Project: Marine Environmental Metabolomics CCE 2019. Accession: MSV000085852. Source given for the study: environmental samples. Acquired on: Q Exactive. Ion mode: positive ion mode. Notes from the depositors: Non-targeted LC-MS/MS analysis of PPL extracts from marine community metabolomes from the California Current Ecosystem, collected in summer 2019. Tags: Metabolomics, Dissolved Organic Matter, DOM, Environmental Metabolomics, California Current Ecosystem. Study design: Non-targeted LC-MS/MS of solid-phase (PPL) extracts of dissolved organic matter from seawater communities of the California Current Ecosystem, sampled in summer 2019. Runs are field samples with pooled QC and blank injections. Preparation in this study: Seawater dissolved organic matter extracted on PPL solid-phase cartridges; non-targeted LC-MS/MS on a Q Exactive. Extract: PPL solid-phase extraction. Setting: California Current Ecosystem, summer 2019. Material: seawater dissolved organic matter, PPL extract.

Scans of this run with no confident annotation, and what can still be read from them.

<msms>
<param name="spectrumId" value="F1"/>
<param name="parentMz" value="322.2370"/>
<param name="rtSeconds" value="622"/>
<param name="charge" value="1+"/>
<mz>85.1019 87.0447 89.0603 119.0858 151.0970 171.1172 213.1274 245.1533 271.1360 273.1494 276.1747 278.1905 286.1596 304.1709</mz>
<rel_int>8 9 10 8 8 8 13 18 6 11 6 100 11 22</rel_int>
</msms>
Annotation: C19H32NO3+; most likely C19H28O3 as [M+NH4]+. No structure assigned. Much of the strong signal is not assigned to this ion.

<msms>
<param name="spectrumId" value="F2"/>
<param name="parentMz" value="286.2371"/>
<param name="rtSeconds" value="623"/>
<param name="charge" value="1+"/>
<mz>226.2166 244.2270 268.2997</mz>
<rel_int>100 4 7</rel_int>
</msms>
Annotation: C16H32NO3+; most likely C16H31NO3 as [M+H]+. No structure assigned.
Peaks: 244.2270 = C14H30NO2+ loss of C2H2O; 226.2166 = C14H28NO+ loss of C2H4O2

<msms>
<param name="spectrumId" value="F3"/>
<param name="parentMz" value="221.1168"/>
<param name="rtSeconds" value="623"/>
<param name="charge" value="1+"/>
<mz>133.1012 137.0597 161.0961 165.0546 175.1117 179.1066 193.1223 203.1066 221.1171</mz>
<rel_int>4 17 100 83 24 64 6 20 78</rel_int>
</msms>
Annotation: C13H17O3+; most likely C13H16O3 as [M+H]+. No structure assigned.
Possible structures for C13H16O3 [M+H]+ (probability): CC(=O)C=CC12OC1(C)C=CC(=O)C2(C)C: 29%; 7-tert-butyl-1-oxaspiro[4.5]deca-6,9-diene-2,8-dione, CC(C)(C)C1=CC2(C=CC1=O)CCC(=O)O2: 5%; none of these: 66%
Peaks: 221.1171 = C13H17O3+ precursor; 203.1066 = C13H15O2+ loss of H2O; 193.1223 = C12H17O2+ loss of CO; 179.1066 = C11H15O2+ loss of C2H2O; 175.1117 = C12H15O+ loss of CH2O2; 165.0546 = C9H9O3+ loss of C4H8; 161.0961 = C11H13O+ loss of C2H4O2; 137.0597 = C8H9O2+ loss of C5H8O; 133.1012 = C10H13+ loss of C3H4O3

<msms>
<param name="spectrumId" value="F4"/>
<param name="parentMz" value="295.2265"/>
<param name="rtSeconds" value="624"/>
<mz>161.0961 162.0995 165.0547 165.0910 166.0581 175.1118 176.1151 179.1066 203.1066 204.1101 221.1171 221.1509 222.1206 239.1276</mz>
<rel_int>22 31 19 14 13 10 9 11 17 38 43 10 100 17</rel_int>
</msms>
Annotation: C18H31O3+; most likely C18H30O3 as [M+H]+. No structure assigned. Much of the strong signal is not assigned to this ion.

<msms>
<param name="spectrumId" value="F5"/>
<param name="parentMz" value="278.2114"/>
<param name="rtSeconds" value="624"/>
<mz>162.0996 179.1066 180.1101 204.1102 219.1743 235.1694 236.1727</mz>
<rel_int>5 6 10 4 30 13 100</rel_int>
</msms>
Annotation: Best ion formula, uncertain: C17H28NO2+.

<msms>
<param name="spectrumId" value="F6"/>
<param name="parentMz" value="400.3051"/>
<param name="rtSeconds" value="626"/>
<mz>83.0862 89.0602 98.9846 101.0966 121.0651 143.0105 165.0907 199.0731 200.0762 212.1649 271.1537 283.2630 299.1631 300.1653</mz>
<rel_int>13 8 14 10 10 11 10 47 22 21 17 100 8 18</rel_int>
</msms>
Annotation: The ion is C22H42NO5+.

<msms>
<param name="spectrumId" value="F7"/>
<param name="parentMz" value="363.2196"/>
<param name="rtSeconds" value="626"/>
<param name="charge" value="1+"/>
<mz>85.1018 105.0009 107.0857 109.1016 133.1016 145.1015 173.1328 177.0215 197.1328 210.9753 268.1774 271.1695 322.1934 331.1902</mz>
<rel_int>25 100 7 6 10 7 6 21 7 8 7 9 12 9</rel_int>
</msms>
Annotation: C18H35O5S+; most likely C18H34O5S as [M+H]+. No structure assigned. Likely class: Carboxylic acids and derivatives. This scan alone may not settle the call.
Possible structures for C18H34O5S [M+H]+ (probability): CCCCCCCCCCCCOC(=O)CCS(=O)CCC(=O)O (in silico): 11%; none of these: 89%
Peaks: 197.1328 = C15H17+; 177.0215 = C6H9O4S+; 173.1328 = C13H17+; 145.1015 = C11H13+; 133.1016 = C10H13+; 109.1016 = C8H13+; 107.0857 = C8H11+; 105.0009 = C3H5O2S+; 85.1018 = C6H13+

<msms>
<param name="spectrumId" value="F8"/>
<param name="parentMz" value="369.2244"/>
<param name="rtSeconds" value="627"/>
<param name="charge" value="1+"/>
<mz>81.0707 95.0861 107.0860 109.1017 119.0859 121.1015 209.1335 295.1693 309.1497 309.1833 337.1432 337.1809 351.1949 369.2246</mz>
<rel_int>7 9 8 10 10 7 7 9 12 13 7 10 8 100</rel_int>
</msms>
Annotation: Best ion formula, uncertain: C18H34NaO6+. Another ion of the same compound would help confirm this.
Peaks: 369.2246 = C18H34NaO6+ precursor; 121.1015 = C9H13+; 119.0859 = C9H11+; 109.1017 = C8H13+; 107.0860 = C8H11+; 95.0861 = C7H11+; 81.0707 = C6H9+

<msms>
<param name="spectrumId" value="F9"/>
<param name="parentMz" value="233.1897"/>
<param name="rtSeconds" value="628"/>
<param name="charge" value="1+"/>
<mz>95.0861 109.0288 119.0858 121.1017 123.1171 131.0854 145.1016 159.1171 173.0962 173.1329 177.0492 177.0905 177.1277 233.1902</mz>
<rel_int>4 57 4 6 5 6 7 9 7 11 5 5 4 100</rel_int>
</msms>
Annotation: The ion is C16H25O+.

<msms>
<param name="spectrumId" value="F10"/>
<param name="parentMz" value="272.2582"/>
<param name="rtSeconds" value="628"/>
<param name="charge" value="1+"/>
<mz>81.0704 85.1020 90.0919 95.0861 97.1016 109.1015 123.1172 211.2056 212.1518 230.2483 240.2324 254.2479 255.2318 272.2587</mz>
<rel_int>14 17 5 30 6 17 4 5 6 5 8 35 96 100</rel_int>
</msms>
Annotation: Tentatively Myristoyl Ethanolamide, CCCCCCCCCCCCCC(=O)NCCO or a related isomer (C16H33NO2, [M+H]+).
Possible structures for C16H33NO2 [M+H]+ (probability): Myristoyl Ethanolamide, CCCCCCCCCCCCCC(=O)NCCO: 64%; N-(3-hydroxypropyl)tridecanamide, CCCCCCCCCCCCC(=O)NCCCO: 8%; none of these: 28%
Peaks: 272.2587 = C16H34NO2+ precursor; 255.2318 = C16H31O2+ loss of NH3; 254.2479 = C16H32NO+ loss of H2O; 240.2324 = C15H30NO+ loss of CH4O; 230.2483 = C14H32NO+ loss of C2H2O; 211.2056 = C14H27O+ loss of C2H7NO; 123.1172 = C9H15+; 109.1015 = C8H13+; 97.1016 = C7H13+; 95.0861 = C7H11+; 90.0919 = C4H12NO+; 85.1020 = C6H13+; 81.0704 = C6H9+

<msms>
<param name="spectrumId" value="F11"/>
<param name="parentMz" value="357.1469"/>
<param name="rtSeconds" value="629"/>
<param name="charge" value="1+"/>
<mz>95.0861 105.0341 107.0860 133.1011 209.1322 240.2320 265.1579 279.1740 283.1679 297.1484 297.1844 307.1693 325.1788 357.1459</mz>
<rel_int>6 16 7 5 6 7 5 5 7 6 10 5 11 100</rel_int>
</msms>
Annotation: Fragments with one fitting formula: 107.0860 C8H11+, 95.0861 C7H11+. Formula: undetermined. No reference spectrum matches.

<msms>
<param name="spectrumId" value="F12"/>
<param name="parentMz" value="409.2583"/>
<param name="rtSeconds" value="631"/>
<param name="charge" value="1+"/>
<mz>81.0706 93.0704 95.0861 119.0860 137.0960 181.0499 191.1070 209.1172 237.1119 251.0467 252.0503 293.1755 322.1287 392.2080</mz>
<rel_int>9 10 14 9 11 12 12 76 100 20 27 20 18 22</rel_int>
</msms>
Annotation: C23H37O6+; most likely C23H36O6 as [M+H]+. No structure assigned.

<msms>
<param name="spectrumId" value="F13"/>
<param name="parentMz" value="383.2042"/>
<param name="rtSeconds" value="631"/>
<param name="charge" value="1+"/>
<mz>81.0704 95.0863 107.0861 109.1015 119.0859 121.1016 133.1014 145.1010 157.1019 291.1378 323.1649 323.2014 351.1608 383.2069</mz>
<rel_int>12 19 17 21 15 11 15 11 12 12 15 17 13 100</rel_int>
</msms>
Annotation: Tentatively Tributyl citrate, CCCCOC(=O)CC(O)(CC(=O)OCCCC)C(=O)OCCCC or a related isomer (C18H32O7, [M+Na]+). Another ion of the same compound would help confirm this.
Peaks: 383.2069 = C18H32NaO7+ precursor; 157.1019 = C12H13+; 145.1010 = C11H13+; 133.1014 = C10H13+; 121.1016 = C9H13+; 119.0859 = C9H11+; 109.1015 = C8H13+; 107.0861 = C8H11+; 95.0863 = C7H11+; 81.0704 = C6H9+

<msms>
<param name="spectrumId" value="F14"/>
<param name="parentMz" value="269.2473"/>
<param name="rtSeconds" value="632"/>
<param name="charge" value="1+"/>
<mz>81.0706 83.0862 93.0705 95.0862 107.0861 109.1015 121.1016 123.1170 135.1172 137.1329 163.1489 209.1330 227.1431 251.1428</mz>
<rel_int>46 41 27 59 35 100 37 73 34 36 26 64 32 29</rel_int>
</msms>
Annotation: C17H33O2+; most likely C17H32O2 as [M+H]+. No structure assigned.
Peaks: 137.1329 = C10H17+; 135.1172 = C10H15+; 123.1170 = C9H15+; 121.1016 = C9H13+; 109.1015 = C8H13+; 107.0861 = C8H11+; 95.0862 = C7H11+; 93.0705 = C7H9+; 83.0862 = C6H11+; 81.0706 = C6H9+

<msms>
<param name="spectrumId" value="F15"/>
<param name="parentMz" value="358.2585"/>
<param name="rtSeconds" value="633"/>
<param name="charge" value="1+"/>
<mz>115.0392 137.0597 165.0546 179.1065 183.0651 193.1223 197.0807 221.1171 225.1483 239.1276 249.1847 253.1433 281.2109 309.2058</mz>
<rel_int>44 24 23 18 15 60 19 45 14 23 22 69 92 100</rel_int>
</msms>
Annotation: C19H36NO5+; most likely C19H32O5 as [M+NH4]+. No structure assigned.

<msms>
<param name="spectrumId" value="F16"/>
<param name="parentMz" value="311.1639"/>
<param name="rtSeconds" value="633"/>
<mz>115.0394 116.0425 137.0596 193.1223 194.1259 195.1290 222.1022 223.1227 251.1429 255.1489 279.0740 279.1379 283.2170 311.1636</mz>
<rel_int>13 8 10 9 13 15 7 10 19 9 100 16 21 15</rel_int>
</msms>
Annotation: Best ion formula, uncertain: C20H23O3+.

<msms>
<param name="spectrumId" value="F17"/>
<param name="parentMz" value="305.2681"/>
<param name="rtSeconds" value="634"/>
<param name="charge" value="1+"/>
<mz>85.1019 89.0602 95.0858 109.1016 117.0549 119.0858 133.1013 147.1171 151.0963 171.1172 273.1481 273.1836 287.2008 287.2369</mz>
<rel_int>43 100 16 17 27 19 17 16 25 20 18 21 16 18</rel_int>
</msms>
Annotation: C17H37O4+; most likely C17H36O4 as [M+H]+. No structure assigned. This scan alone may not settle the call.
Possible structures for C17H36O4 [M+H]+ (probability): 2-[2-(2-undecoxyethoxy)ethoxy]ethanol, CCCCCCCCCCCOCCOCCOCCO: 24%; none of these: 76%
Peaks: 151.0963 = C6H15O4+; 147.1171 = C11H15+; 133.1013 = C10H13+; 119.0858 = C9H11+; 117.0549 = C5H9O3+; 109.1016 = C8H13+; 95.0858 = C7H11+; 85.1019 = C6H13+

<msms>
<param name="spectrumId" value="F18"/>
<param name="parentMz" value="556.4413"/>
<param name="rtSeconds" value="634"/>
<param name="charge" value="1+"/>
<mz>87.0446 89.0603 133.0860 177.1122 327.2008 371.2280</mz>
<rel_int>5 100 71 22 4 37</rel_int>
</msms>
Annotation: [M+NH4]+ of C28H58O9; probably Octaethylene glycol monododecyl ether, CCCCCCCCCCCCOCCOCCOCCOCCOCCOCCOCCOCCO or a near isomer.
Possible structures for C28H58O9 [M+NH4]+ (probability): Octaethylene glycol monododecyl ether, CCCCCCCCCCCCOCCOCCOCCOCCOCCOCCOCCOCCO: 73%; none of these: 27%
Peaks: 371.2280 = C16H35O9+; 177.1122 = C8H17O4+; 133.0860 = C6H13O3+; 89.0603 = C4H9O2+; 87.0446 = C4H7O2+

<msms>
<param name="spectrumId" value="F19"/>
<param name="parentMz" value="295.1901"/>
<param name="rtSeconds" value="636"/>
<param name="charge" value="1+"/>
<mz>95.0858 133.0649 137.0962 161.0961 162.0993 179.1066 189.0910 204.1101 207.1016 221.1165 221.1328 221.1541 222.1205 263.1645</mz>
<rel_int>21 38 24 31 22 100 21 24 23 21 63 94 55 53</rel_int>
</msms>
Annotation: C17H27O4+; most likely C17H26O4 as [M+H]+. No structure assigned.
Peaks: 263.1645 = C16H23O3+ loss of CH4O; 221.1541 = C14H21O2+ loss of C3H6O2; 207.1016 = C12H15O3+ loss of C5H12O; 179.1066 = C11H15O2+; 161.0961 = C11H13O+; 137.0962 = C9H13O+; 133.0649 = C9H9O+; 95.0858 = C7H11+

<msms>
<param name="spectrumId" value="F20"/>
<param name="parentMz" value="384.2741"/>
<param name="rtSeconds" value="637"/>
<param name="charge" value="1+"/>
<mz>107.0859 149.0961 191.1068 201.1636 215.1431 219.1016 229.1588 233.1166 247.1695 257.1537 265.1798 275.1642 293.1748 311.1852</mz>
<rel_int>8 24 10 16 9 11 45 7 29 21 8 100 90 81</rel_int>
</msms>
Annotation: C21H38NO5+; most likely C21H34O5 as [M+NH4]+. No structure assigned. Much of the strong signal is not assigned to this ion.

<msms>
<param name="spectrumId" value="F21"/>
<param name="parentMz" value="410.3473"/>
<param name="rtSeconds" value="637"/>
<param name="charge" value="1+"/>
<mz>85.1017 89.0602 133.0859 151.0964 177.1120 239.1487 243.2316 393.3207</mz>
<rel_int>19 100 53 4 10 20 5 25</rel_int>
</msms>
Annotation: Tentatively 2-[2-[2-[2-(2-undecoxyethoxy)ethoxy]ethoxy]ethoxy]ethanol, CCCCCCCCCCCOCCOCCOCCOCCOCCO or a related isomer (C21H44O6, [M+NH4]+).
Possible structures for C21H44O6 [M+NH4]+ (probability): 2-[2-[2-[2-(2-undecoxyethoxy)ethoxy]ethoxy]ethoxy]ethanol, CCCCCCCCCCCOCCOCCOCCOCCOCCO: 66%; CC(C)CCCCCCCCOCCOCCOCCOCCOCCO: 5%; none of these: 29%
Peaks: 151.0964 = C6H15O4+; 85.1017 = C6H13+

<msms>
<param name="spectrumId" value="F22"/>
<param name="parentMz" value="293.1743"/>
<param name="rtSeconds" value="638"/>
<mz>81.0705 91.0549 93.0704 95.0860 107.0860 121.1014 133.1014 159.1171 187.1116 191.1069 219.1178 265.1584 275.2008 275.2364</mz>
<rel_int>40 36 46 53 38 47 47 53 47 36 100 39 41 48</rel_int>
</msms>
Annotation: The ion is C17H25O4+.
Peaks: 191.1069 = C12H15O2+; 187.1116 = C13H15O+; 159.1171 = C12H15+; 133.1014 = C10H13+; 121.1014 = C9H13+; 107.0860 = C8H11+; 95.0860 = C7H11+; 93.0704 = C7H9+; 91.0549 = C7H7+; 81.0705 = C6H9+

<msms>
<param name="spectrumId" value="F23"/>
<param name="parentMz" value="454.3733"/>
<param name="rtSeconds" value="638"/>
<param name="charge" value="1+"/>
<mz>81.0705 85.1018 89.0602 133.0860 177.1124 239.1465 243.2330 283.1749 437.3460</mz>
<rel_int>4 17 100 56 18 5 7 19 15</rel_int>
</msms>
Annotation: Tentatively CCCCCCCCCCCOCCOCCOCCOCCOCCOCCO or a related isomer (C23H48O7, [M+NH4]+).
Possible structures for C23H48O7 [M+NH4]+ (probability): CCCCCCCCCCCOCCOCCOCCOCCOCCOCCO: 64%; none of these: 36%
Peaks: 243.2330 = C15H31O2+; 177.1124 = C8H17O4+; 133.0860 = C6H13O3+; 89.0602 = C4H9O2+; 85.1018 = C6H13+; 81.0705 = C6H9+

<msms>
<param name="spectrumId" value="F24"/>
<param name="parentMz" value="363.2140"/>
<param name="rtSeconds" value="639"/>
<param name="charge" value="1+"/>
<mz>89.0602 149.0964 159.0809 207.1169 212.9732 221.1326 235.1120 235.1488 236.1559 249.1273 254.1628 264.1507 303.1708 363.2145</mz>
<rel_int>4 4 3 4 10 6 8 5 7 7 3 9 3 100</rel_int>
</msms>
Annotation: C19H32NaO5+; most likely C19H32O5 as [M+Na]+. No structure assigned. Another ion of the same compound would help confirm this.
Peaks: 363.2145 = C19H32NaO5+ precursor; 236.1559 = C18H20+•; 235.1488 = C18H19+; 221.1326 = C17H17+; 207.1169 = C16H15+; 159.0809 = C11H11O+; 149.0964 = C10H13O+

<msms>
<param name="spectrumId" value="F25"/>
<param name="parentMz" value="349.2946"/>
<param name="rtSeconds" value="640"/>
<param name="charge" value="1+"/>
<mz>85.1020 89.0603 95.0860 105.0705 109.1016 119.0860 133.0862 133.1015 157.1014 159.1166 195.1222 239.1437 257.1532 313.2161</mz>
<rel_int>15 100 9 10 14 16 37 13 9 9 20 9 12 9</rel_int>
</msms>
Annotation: C19H41O5+; most likely C19H40O5 as [M+H]+. No structure assigned. This scan alone may not settle the call.
Possible structures for C19H40O5 [M+H]+ (probability): 2-[2-[2-(2-undecoxyethoxy)ethoxy]ethoxy]ethanol, CCCCCCCCCCCOCCOCCOCCOCCO: 24%; none of these: 76%
Peaks: 159.1166 = C12H15+; 133.1015 = C10H13+; 119.0860 = C9H11+; 109.1016 = C8H13+; 105.0705 = C8H9+; 95.0860 = C7H11+; 85.1020 = C6H13+

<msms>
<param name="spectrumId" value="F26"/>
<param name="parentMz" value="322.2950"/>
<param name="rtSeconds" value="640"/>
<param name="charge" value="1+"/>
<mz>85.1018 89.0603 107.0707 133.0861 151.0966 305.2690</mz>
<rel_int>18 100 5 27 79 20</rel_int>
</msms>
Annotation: Tentatively 2-[2-(2-undecoxyethoxy)ethoxy]ethanol, CCCCCCCCCCCOCCOCCOCCO or a related isomer (C17H36O4, [M+NH4]+).
Possible structures for C17H36O4 [M+NH4]+ (probability): 2-[2-(2-undecoxyethoxy)ethoxy]ethanol, CCCCCCCCCCCOCCOCCOCCO: 69%; 2-[2-[2-(9-methyldecoxy)ethoxy]ethoxy]ethanol, CC(C)CCCCCCCCOCCOCCOCCO: 7%; none of these: 24%
Peaks: 305.2690 = C17H37O4+ loss of NH3; 151.0966 = C6H15O4+; 107.0707 = C4H11O3+; 85.1018 = C6H13+

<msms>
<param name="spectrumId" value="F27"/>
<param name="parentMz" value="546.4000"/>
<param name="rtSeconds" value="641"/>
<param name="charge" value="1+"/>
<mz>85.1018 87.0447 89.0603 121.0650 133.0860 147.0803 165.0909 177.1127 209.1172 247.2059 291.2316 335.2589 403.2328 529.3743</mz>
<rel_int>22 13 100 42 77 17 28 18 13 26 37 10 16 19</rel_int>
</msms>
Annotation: Tentatively CCCCCCCCCc1ccc(OCCOCCOCCOCCOCCOCCOCCO)cc1 or a related isomer (C29H52O8, [M+NH4]+).
Possible structures for C29H52O8 [M+NH4]+ (probability): CCCCCCCCCc1ccc(OCCOCCOCCOCCOCCOCCOCCO)cc1: 22%; CCCCCCC(C)(C)c1ccc(OCCOCCOCCOCCOCCOCCOCCO)cc1: 18%; none of these: 60%
Peaks: 529.3743 = C29H53O8+ loss of NH3; 247.2059 = C17H27O+; 209.1172 = C12H17O3+; 165.0909 = C10H13O2+; 147.0803 = C10H11O+; 121.0650 = C8H9O+; 87.0447 = C4H7O2+; 85.1018 = C6H13+

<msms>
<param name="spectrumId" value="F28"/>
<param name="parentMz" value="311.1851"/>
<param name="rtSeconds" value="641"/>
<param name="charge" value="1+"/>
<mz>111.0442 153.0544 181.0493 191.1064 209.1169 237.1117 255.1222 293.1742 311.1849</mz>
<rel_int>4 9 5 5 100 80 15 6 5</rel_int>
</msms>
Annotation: The ion is C17H27O5+. This scan alone may not settle the call.

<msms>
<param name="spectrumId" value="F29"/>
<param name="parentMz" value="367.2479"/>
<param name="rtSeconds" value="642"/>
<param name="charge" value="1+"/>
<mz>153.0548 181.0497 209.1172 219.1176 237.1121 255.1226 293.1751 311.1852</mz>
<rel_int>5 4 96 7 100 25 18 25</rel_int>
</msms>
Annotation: C21H35O5+; most likely C21H34O5 as [M+H]+. No structure assigned.
Peaks: 293.1751 = C17H25O4+ loss of C4H10O; 237.1121 = C13H17O4+; 209.1172 = C12H17O3+; 181.0497 = C9H9O4+; 153.0548 = C8H9O3+
